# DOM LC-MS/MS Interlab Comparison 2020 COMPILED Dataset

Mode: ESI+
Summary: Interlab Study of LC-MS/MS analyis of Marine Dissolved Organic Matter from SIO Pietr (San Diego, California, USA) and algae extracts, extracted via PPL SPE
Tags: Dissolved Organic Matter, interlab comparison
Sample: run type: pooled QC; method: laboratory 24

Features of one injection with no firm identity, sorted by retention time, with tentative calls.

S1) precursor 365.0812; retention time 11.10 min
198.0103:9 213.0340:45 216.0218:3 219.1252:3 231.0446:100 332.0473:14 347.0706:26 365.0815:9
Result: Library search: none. Ranked ion formulas (unconfirmed): C18H19Cl2N2O2+ (96% of fragment height). Top candidate: [M+H]+ of C18H18Cl2N2O2. Assuming C18H19Cl2N2O2+: main product ions: 347.0706 C18H17Cl2N2O+, 231.0446 C10H13Cl2N2+. Mass differences fit H2O to 347.0706.

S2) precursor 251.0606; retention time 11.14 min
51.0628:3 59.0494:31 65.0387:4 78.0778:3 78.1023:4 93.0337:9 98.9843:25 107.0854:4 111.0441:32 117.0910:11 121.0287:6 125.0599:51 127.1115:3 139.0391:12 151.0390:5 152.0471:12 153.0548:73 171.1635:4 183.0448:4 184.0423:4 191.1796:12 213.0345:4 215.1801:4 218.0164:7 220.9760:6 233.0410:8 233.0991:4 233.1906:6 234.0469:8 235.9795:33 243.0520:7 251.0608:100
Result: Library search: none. No formula scored well. Small ions: 59.0494 C3H7O+.

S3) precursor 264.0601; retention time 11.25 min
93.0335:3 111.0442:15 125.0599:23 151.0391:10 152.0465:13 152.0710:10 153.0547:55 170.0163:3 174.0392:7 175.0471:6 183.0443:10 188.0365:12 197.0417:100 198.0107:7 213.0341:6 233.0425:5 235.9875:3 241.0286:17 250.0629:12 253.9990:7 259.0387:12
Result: Likely calcium adduct ion: CaC11H16N2OS+.

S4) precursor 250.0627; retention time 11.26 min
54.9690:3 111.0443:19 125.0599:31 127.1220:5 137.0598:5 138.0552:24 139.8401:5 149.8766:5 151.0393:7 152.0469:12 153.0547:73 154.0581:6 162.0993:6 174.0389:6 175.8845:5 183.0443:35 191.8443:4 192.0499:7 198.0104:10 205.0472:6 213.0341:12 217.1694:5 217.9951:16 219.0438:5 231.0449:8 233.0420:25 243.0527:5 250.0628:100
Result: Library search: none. No formula scored well. Small ions: 138.0552 C7H8NO2+, 137.0598 C8H9O2+, 111.0443 C6H7O2+.

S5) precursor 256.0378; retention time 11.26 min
92.0495:9[C6H6N+ (loss of C3H4N2O4S)] 101.0169:4[C3H5N2S+ (loss of C6H5NO4)] 108.0445:17[C6H6NO+ (loss of C3H4N2O3S)] 156.0115:100[C6H6NO2S+ (loss of C3H4N2O2)]
Result: Ion formula probably C9H10N3O4S+.

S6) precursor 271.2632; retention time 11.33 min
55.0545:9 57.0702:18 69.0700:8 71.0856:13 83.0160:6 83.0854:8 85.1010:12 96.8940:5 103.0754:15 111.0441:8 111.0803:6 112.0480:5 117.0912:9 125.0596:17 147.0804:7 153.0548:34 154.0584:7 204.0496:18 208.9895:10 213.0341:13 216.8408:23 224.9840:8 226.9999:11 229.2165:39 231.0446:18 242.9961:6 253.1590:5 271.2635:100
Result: Ion C17H35O2+, likely [M+H]+ of C17H34O2; structure open.

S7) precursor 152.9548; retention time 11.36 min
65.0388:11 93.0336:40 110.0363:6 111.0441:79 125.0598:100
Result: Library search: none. No formula scored well.

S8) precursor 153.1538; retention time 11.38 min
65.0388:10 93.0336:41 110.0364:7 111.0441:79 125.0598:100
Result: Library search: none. No formula scored well.

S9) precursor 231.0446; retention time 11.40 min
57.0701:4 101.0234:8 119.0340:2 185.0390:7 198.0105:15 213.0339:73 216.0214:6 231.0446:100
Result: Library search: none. No formula scored well. Mass differences fit H2O to 213.0339. Small ions: 101.0234 C4H5O3+, 57.0701 C4H9+.

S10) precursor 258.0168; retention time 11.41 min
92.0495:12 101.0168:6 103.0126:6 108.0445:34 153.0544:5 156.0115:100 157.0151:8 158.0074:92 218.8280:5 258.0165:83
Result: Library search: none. No formula scored well. Small ions: 108.0445 C6H6NO+, 92.0495 C6H6N+.

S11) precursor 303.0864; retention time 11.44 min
183.0443:30[C12H7O2+ (loss of C4H8O4)] 187.0756:12[C12H11O2+ (loss of C4H4O4)] 200.0470:6 215.0705:100[C13H11O3+ (loss of C3H4O3)] 247.0968:18[C14H15O4+ (loss of C2O2)] 275.0916:4 303.0866:30[C16H15O6+ (precursor)]
Result: [M+H]+ of C16H14O6, probably COc1cc(C=O)cc(-c2cc(C=O)cc(OC)c2O)c1O. Class: Phenols.
Candidates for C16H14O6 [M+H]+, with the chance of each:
- COc1cc(C=O)cc(-c2cc(C=O)cc(OC)c2O)c1O, p=0.71
- something else, p=0.29

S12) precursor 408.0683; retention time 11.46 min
92.0497:10[C6H6N+] 101.0169:7[C3H5N2S+] 108.0445:21[C6H6NO+] 153.0549:3[C8H9O3+] 156.0115:74[C6H6NO2S+] 235.0538:53[C11H11N2O2S+ (loss of C6H7NO3S)] 252.0569:10[C11H12N2O3S+•] 253.0645:37[C11H13N2O3S+ (loss of C6H5NO2S)] 256.0212:10[C9H10N3O2S2+ (loss of C8H8O3)] 408.0685:100[C17H18N3O5S2+ (precursor)]
Result: Ion formula probably C17H18N3O5S2+. Class: Benzene and substituted derivatives.

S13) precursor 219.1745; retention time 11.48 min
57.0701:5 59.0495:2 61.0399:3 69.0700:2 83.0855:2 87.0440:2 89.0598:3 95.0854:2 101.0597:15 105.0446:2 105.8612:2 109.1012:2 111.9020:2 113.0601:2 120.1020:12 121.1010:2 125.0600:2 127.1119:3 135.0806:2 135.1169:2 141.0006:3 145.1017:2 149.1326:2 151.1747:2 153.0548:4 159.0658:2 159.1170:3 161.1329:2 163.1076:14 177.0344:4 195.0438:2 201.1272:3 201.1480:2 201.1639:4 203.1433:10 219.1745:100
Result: Ion C15H23O+, likely [M+H]+ of C15H22O; structure open.

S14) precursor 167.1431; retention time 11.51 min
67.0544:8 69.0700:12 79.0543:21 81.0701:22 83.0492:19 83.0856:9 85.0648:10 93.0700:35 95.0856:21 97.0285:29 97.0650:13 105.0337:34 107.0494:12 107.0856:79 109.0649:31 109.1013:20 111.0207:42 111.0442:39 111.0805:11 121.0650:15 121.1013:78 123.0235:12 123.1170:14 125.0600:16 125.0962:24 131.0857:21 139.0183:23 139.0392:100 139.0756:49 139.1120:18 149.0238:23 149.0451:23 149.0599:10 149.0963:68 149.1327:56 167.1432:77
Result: The ion is C11H19O+. This ion alone may not settle the call.

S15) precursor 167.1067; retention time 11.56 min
67.0544:2[C5H7+ (loss of C5H8O2)] 71.0493:3[C4H7O+ (loss of C6H8O)] 79.0544:5[C6H7+ (loss of C4H8O2)] 81.0700:8[C6H9+ (loss of C4H6O2)] 83.0492:5[C5H7O+ (loss of C5H8O)] 91.0545:2[C7H7+ (loss of C3H8O2)] 93.0700:10[C7H9+ (loss of C3H6O2)] 95.0492:3[C6H7O+ (loss of C4H8O)] 95.0857:5[C7H11+ (loss of C3H4O2)] 97.0285:10[C5H5O2+ (loss of C5H10)] 97.0648:4[C6H9O+ (loss of C4H6O)] 105.0336:9[C7H5O+ (loss of C3H10O)] 107.0856:23[C8H11+ (loss of C2H4O2)] 109.0649:10[C7H9O+ (loss of C3H6O)] 109.1013:5[C8H13+ (loss of C2H2O2)] 111.0207:10 111.0441:11[C6H7O2+ (loss of C4H8)] 111.0806:3[C7H11O+ (loss of C3H4O)] 121.0650:4[C8H9O+ (loss of C2H6O)] 121.1013:25[C9H13+ (loss of CH2O2)] 123.0234:5 123.0805:4[C8H11O+ (loss of C2H4O)] 123.1167:5[C9H15+ (loss of CO2)] 125.0600:5[C7H9O2+ (loss of C3H6)] 125.0962:8[C8H13O+ (loss of C2H2O)] 131.0857:6[C10H11+ (loss of 2 H2O)] 139.0185:6 139.0392:29 139.0755:13[C8H11O2+ (loss of C2H4)] 139.1118:7[C9H15O+ (loss of CO)] 149.0235:8 149.0450:8 149.0596:3 149.0963:20[C10H13O+ (loss of H2O)] 149.1327:16 167.1068:100[C10H15O2+ (precursor)]
Result: The ion is C10H15O2+. Possibly formed in the source.
